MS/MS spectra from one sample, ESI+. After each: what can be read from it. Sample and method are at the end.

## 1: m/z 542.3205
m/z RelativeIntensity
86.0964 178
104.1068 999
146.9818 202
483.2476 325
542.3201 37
Ion C26H50NNaO7P+, likely [M+Na]+ of C26H50NO7P; structure open. Likely class: Glycerophospholipids. RT 364 s.
Fragment ions: 542.3201 precursor; 483.2476 C23H41NaO7P+ (loss of C3H9N); 146.9818 C2H5NaO4P+; 104.1068 C5H14NO+; 86.0964 C5H12N+

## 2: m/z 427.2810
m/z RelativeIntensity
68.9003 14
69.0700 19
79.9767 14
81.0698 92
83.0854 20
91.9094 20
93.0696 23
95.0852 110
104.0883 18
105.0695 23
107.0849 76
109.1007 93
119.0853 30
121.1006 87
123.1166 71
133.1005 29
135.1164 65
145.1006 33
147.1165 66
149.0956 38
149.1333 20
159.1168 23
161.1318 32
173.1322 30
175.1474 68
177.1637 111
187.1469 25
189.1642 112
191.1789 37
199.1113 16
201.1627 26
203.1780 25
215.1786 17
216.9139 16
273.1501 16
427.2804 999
Best ion formula, uncertain: C25H40NaO4+. RT 372 s.
Fragment ions: 427.2804 precursor; 215.1786 C16H23+; 201.1627 C15H21+; 199.1113 C14H15O+; 191.1789 C14H23+; 189.1642 C14H21+; 187.1469 C14H19+; 177.1637 C13H21+; 175.1474 C13H19+; 173.1322 C13H17+; 161.1318 C12H17+; 159.1168 C12H15+; 149.1333 C11H17+; 149.0956 C10H13O+; 147.1165 C11H15+; 145.1006 C11H13+; 135.1164 C10H15+; 133.1005 C10H13+; 123.1166 C9H15+; 121.1006 C9H13+; 119.0853 C9H11+; 109.1007 C8H13+; 107.0849 C8H11+; 105.0695 C8H9+; 95.0852 C7H11+; 93.0696 C7H9+; 83.0854 C6H11+; 81.0698 C6H9+; 69.0700 C5H9+

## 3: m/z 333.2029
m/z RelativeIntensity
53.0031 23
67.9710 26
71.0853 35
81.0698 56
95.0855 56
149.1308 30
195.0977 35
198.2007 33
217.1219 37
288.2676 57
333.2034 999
Best ion formula, uncertain: C18H30NaO4+. This scan alone may not settle the call. RT 352 s.
Fragment ions: 333.2034 precursor; 95.0855 C7H11+; 81.0698 C6H9+; 71.0853 C5H11+; 53.0031 C3HO+

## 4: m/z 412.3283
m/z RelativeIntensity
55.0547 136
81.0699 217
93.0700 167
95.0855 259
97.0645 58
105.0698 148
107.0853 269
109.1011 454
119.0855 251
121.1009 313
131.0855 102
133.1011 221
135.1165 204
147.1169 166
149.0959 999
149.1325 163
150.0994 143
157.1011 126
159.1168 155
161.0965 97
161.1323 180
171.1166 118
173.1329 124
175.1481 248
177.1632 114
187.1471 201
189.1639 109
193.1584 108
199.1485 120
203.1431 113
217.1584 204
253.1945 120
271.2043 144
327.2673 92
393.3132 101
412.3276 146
Fragments with one fitting formula: 173.1329 C13H17+, 171.1166 C13H15+, 161.1323 C12H17+, 159.1168 C12H15+, 157.1011 C12H13+, 149.1325 C11H17+, 149.0959 C10H13O+, 147.1169 C11H15+, 135.1165 C10H15+, 133.1011 C10H13+, 131.0855 C10H11+, 121.1009 C9H13+, 119.0855 C9H11+, 109.1011 C8H13+, 107.0853 C8H11+, 105.0698 C8H9+, 95.0855 C7H11+, 93.0700 C7H9+, 81.0699 C6H9+, 55.0547 C4H7+. Formula: undetermined. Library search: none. RT 369 s.

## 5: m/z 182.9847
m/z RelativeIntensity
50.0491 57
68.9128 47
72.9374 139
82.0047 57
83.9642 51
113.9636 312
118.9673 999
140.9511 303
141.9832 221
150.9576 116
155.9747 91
Reads as inorganic or metal-containing ion. RT 377 s.

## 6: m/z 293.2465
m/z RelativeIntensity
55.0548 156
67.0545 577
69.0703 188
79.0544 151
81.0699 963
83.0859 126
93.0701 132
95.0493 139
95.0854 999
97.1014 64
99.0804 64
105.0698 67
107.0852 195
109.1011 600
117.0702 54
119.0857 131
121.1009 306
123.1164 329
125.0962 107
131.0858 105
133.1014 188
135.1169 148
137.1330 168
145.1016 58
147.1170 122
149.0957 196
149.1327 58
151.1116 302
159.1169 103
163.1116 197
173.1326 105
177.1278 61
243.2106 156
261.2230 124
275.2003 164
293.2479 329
A weak lead: FA 18:3 methyl ester, C19H32O2, [M+H]+. RT 375 s.
Fragment ions: 293.2479 precursor; 243.2106 C18H27+ (loss of CH6O2); 177.1278 C12H17O+ (loss of C7H16O); 163.1116 C11H15O+ (loss of C8H18O); 159.1169 C12H15+ (loss of C7H18O2); 151.1116 C10H15O+ (loss of C9H18O); 149.1327 C11H17+ (loss of C8H16O2); 149.0957 C10H13O+ (loss of C9H20O); 147.1170 C11H15+ (loss of C8H18O2); 145.1016 C11H13+ (loss of C8H20O2); 137.1330 C10H17+ (loss of C9H16O2); 135.1169 C10H15+ (loss of C9H18O2); 133.1014 C10H13+ (loss of C9H20O2); 131.0858 C10H11+ (loss of C9H22O2); 125.0962 C8H13O+ (loss of C11H20O); 123.1164 C9H15+ (loss of C10H18O2); 121.1009 C9H13+ (loss of C10H20O2); 119.0857 C9H11+ (loss of C10H22O2); 117.0702 C9H9+ (loss of C10H24O2); 109.1011 C8H13+ (loss of C11H20O2); 107.0852 C8H11+ (loss of C11H22O2); 105.0698 C8H9+ (loss of C11H24O2); 99.0804 C6H11O+ (loss of C13H22O); 97.1014 C7H13+ (loss of C12H20O2); 95.0854 C7H11+ (loss of C12H22O2); 95.0493 C6H7O+ (loss of C13H26O); 93.0701 C7H9+; 83.0859 C6H11+; 81.0699 C6H9+; 79.0544 C6H7+; 69.0703 C5H9+; 67.0545 C5H7+; 55.0548 C4H7+

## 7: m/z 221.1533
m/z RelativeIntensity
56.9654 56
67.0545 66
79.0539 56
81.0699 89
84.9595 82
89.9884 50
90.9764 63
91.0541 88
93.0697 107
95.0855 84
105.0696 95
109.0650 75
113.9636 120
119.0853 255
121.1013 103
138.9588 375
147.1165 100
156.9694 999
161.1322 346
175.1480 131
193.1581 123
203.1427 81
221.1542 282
Best ion formula, uncertain: C14H21O2+. Some main peaks are unassigned, so the spectrum may be mixed. RT 363 s.

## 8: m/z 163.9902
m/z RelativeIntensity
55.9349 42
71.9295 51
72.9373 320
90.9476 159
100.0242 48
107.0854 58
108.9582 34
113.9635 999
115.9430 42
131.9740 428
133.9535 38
Reads as inorganic or metal-containing ion. RT 356 s.

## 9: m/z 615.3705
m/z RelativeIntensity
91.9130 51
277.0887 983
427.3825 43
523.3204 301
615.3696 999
Best ion formula, uncertain: C31H52N4NaO7+. Another ion of the same compound would help confirm this. RT 360 s.
Fragment ions: 615.3696 precursor; 523.3204 C25H46N3NaO7+•

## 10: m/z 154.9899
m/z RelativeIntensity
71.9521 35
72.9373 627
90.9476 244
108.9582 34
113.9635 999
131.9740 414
Reads as inorganic or metal-containing ion. RT 357 s.

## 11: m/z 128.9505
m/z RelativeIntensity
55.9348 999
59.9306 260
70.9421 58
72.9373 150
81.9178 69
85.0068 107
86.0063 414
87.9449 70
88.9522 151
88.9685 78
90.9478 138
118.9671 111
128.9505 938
Reads as inorganic or metal-containing ion. RT 364 s.

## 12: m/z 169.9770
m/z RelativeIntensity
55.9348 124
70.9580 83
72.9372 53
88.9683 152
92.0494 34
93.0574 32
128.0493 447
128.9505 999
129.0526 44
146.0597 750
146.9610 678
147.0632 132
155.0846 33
Reads as inorganic or metal-containing ion. RT 355 s.

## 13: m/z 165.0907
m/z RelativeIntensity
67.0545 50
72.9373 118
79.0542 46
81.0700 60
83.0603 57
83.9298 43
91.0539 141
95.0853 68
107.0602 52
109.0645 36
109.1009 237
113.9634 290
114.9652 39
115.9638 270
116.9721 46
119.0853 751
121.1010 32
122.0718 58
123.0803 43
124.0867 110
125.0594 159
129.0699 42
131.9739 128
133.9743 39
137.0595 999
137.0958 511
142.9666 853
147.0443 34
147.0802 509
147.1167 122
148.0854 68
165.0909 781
Ion C10H13O2+, likely [M+H]+ of C10H12O2; structure open. RT 368 s.
Fragment ions: 165.0909 precursor; 147.0802 C10H11O+ (loss of H2O); 137.0958 C9H13O+ (loss of CO); 137.0595 C8H9O2+ (loss of C2H4); 129.0699 C10H9+ (loss of 2 H2O); 125.0594 C7H9O2+ (loss of C3H4); 123.0803 C8H11O+ (loss of C2H2O); 119.0853 C9H11+ (loss of CH2O2); 109.1009 C8H13+ (loss of C2O2); 95.0853 C7H11+ (loss of C3H2O2); 91.0539 C7H7+ (loss of C3H6O2); 81.0700 C6H9+ (loss of C4H4O2); 79.0542 C6H7+ (loss of C4H6O2); 67.0545 C5H7+ (loss of C5H6O2)
Possible structures for C10H12O2 [M+H]+ (probability): Thymoquinone, CC1=CC(=O)C(C(C)C)=CC1=O (0.13); 3-methyl-6-propan-2-ylcyclohexa-3,5-diene-1,2-dione, CC1=CC=C(C(C)C)C(=O)C1=O (0.09); 2-methyl-6-propan-2-ylcyclohexa-2,5-diene-1,4-dione, CC1=CC(=O)C=C(C(C)C)C1=O (0.07); 2-ethylidene-4-propan-2-ylcyclopent-4-ene-1,3-dione, CC=C1C(=O)C=C(C(C)C)C1=O (0.05); 2,6-dimethyl-2,3-dihydro-1-benzofuran-4-ol, Cc1cc(O)c2c(c1)OC(C)C2 (0.04); something else (0.62)

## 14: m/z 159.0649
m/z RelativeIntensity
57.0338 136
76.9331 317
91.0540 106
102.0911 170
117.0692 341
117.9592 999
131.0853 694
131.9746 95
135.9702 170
Reads as inorganic or metal-containing ion. This scan alone may not settle the call. RT 376 s.

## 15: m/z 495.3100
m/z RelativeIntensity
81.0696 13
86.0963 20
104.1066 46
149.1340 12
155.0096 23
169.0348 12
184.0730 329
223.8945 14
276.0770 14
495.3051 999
Fragments with one fitting formula: 104.1066 C5H14NO+, 86.0963 C5H12N+. Formula: undetermined. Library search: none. RT 368 s.

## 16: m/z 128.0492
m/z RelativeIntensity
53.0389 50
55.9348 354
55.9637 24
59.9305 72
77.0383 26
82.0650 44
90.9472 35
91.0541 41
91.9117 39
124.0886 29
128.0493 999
Best ion formula, uncertain: C9H6N+. Another ion of the same compound would help confirm this. RT 354 s.

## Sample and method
Organism or sample type: Mus musculus
Acquired on: Q Exactive
Preparation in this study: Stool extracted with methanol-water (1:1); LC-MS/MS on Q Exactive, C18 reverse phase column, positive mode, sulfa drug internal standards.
This injection: extract: methanol-water (1:1); time: pre sleep deprivation; strain: C57BL/6N; treatment: BBS (control); sleep: sleep deprivation; latitude and longitude as deposited: 42.06 N, 87.67 W; method: C18 reverse phase, positive mode, Q Exactive; material: stool
Dataset: ONR Primary - Stool
MassIVE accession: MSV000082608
